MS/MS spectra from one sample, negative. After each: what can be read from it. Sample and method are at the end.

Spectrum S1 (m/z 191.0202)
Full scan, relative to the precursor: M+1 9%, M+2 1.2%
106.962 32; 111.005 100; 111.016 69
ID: Ion C6H7O7-, likely [M-H]- of C6H8O7; structure open. Much of the strong signal is not assigned to this ion. RT = 2.3 min Collision energy 20.

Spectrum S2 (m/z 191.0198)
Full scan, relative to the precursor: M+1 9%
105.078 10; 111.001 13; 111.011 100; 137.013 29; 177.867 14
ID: Ion C6H7O7-, likely [M-H]- of C6H8O7; structure open. Much of the strong signal is not assigned to this ion. RT = 2.3 min Collision energy 20.

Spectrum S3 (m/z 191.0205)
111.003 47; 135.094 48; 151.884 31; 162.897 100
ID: Composition C6H7O7-; not identified further. A better scan would help confirm this. Much of the strong signal is not assigned to this ion. RT = 2.5 min Collision energy 20.

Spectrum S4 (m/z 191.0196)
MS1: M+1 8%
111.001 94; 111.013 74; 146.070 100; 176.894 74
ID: Ion C6H7O7-, likely [M-H]- of C6H8O7; structure open. Much of the strong signal is not assigned to this ion. RT = 2.7 min Collision energy 20.

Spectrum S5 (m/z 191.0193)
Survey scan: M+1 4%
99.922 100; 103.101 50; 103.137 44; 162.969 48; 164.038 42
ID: Ion formula probably C6H7O7-. Much of the strong signal is not assigned to this ion. RT = 2.8 min Collision energy 20.

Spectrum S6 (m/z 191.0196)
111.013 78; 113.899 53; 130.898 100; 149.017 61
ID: Ion C6H7O7-, likely [M-H]- of C6H8O7; structure open. Much of the strong signal is not assigned to this ion. RT = 3.1 min Collision energy 20.

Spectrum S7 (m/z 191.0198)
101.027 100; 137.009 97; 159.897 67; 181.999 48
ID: Ion formula probably C6H7O7-. Much of the strong signal is not assigned to this ion. RT = 3.2 min Collision energy 20.

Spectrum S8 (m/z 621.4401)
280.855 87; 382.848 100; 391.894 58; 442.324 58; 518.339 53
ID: Ion formula probably C36H61O8-. A better scan would help confirm this. Much of the strong signal is not assigned to this ion. RT = 3.4 min Collision energy 20.

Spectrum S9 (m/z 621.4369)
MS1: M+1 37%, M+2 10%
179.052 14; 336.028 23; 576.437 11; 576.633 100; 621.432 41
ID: Ion formula probably C36H61O8-. Much of the strong signal is not assigned to this ion. RT = 3.4 min Collision energy 20.

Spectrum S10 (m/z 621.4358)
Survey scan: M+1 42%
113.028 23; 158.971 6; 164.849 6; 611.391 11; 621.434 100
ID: Ion formula probably C36H61O8-. A better scan would help confirm this. RT = 3.4 min Collision energy 20.

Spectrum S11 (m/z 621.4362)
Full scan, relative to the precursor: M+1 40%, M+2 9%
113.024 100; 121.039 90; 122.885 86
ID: Ion formula probably C36H61O8-. RT = 3.4 min Collision energy 20.

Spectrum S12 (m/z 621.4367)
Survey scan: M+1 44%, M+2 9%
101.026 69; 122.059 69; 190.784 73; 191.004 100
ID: Ion formula probably C36H61O8-. Much of the strong signal is not assigned to this ion. RT = 3.4 min Collision energy 20.

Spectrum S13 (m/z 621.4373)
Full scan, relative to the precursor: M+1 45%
160.068 5; 274.981 5; 409.261 100 = C23H37O6-; 409.312 5; 409.366 4 = C26H49O3-
ID: Ion formula probably C36H61O8-. A better scan would help confirm this. (p = 0.88). RT = 3.4 min Collision energy 20.

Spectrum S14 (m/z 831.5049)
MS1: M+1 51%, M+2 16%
152.991 4; 222.998 4; 241.013 14; 255.229 10; 256.233 2; 259.018 2;
277.219 14 = C18H29O2-; 277.233 7; 278.211 4; 278.223 2; 297.035 18; 391.227 9;
392.235 2; 393.237 2; 553.250 3; 553.280 5 = C25H46O11P-; 554.634 2; 831.503 100 = C43H76O13P- precursor
ID: Composition C43H76O13P-; not identified further. Likely class: Glycerophospholipids. (p = 0.99). RT = 3.6 min Collision energy 20.

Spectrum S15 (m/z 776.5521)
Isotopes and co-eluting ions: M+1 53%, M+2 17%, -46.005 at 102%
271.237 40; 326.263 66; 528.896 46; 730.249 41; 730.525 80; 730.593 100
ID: Ion formula probably C41H78NO12-. Much of the strong signal is not assigned to this ion. RT = 3.7 min Collision energy 20.

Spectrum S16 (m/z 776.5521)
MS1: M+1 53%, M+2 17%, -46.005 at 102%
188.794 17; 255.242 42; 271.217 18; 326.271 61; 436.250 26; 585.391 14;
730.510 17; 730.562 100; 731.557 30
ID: Ion formula probably C41H78NO12-. RT = 3.7 min Collision energy 20.

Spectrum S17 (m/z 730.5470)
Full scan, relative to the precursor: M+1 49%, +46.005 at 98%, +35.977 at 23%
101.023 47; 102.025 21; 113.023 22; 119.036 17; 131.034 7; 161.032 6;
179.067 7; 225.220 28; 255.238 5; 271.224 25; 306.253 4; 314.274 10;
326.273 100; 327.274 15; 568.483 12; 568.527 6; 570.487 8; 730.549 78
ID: Composition C40H76NO10-; not identified further. A better scan would help confirm this. RT = 3.7 min Collision energy 20.

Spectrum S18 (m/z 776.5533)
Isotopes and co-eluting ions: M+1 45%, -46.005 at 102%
101.029 22; 225.008 32; 326.286 45 = C23H36N-; 327.294 33 = C23H37N-•; 532.470 71; 730.563 100;
731.563 24
ID: Ion formula probably C41H78NO12-. (p = 0.59). RT = 3.7 min Collision energy 20.

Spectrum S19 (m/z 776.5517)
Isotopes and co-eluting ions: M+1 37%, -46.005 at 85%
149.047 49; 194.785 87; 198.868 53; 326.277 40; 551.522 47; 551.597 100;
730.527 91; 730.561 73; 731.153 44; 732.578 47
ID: Ion formula probably C41H78NO12-. RT = 3.7 min Collision energy 20.

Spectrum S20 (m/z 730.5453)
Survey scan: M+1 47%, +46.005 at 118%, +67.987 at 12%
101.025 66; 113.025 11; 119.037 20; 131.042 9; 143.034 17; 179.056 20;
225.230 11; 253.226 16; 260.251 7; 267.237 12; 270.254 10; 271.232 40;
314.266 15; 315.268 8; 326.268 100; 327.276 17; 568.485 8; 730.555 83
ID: Small ions: 113.025 C5H5O3-, 101.025 C4H5O3-. RT = 3.7 min Collision energy 20.

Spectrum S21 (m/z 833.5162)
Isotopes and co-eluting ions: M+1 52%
152.994 4; 223.005 7; 241.013 17; 255.235 28 = C16H31O2-; 256.233 6; 279.230 32;
280.236 5; 297.039 7; 315.050 2; 391.227 10; 392.227 3; 415.228 2;
553.278 9 = C25H46O11P-; 554.284 2; 571.293 2 = C25H48O12P-; 577.281 2 = C27H46O11P-; 818.933 2; 833.519 100 = C43H78O13P- precursor
ID: Composition C43H78O13P-; not identified further. (p = 1.00). RT = 3.7 min Collision energy 20.

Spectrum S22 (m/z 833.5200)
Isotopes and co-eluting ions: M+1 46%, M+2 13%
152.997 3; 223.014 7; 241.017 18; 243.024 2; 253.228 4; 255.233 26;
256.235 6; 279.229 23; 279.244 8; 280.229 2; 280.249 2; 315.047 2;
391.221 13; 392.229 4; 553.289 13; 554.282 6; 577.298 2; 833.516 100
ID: Ion C43H78O13P-, likely [M-H]- of C43H79O13P; structure open. RT = 3.8 min Collision energy 20.

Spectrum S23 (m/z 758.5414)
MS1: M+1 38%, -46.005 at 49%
153.001 23; 253.202 87; 255.232 100 = C16H31O2-; 256.229 7 = C15H30NO2-; 279.225 13; 280.237 25;
363.197 14 = C24H27O3-; 391.228 19 = C26H31O3-; 409.241 12; 435.263 7 = C21H39O9-; 526.304 15; 550.512 23 = C39H66O-•;
551.478 7; 673.474 10; 712.538 72 = C40H74NO9-; 713.534 23; 713.661 28; 715.679 7
ID: Composition C41H76NO11-; not identified further. A better scan would help confirm this. (p = 0.95). RT = 3.8 min Collision energy 20.

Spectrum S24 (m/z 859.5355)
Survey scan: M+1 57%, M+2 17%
152.996 7 = C3H6O5P-; 223.009 2 = C6H7O9-; 241.013 14; 259.016 8 = C13H8O4P-; 279.235 30 = C18H31O2-; 280.237 4;
281.245 30; 282.239 3; 282.256 5; 297.040 3; 415.211 2; 417.242 8;
577.260 5; 579.302 9; 580.307 2; 597.340 2 = C28H54O11P-; 844.468 4; 859.535 100 = C45H80O13P- precursor
ID: Composition C45H80O13P-; not identified further. Likely class: Glycerophospholipids. (p = 1.00). RT = 3.8 min Collision energy 20.

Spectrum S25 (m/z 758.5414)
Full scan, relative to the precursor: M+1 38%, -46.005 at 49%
152.995 40; 179.057 99 = C6H11O6-; 255.233 100 = C16H31O2-; 256.245 10; 269.783 8; 278.222 8;
279.226 37; 294.240 6; 392.244 13 = C22H34NO5-; 532.484 16 = C35H64O3-•; 550.486 10 = C34H64NO4-; 551.516 6 = C39H67O-;
671.444 18; 671.476 11 = C37H67O10-; 672.453 6; 712.544 78; 713.548 55 = C40H75NO9-•; 714.385 7
ID: Ion formula probably C41H76NO11-. Likely class: Sphingolipids. (p = 0.82). RT = 3.8 min Collision energy 20.

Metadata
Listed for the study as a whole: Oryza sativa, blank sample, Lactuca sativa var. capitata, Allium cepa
Instrument: Waters Xevo G2 Q-Tof
This injection: biomaterial provider: Hoshi University; tissue: fruit storage parenchyma(fruit flesh), septum; organism: Citrus sphaerocarpa
Study: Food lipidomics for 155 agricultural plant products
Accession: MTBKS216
